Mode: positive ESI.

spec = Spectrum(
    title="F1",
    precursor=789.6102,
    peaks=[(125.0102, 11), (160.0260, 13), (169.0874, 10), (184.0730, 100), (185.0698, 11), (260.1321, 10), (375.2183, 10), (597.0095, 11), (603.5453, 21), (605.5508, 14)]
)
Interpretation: Ion formula probably C43H86N2O8P+. Observed at 291 s.
Peak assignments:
- m/z 169.0874 C12H11N+•
- m/z 184.0730 C5H15NO4P+
- m/z 185.0698 C11H9N2O+

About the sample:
Source given for the study: Pseudomonas aeruginosa group
Acquired on: maXis
Run details: setting: pH 6; health: cystic fibrosis; material: sputum culture in artificial CF medium
Title: WinCF pH Experiments
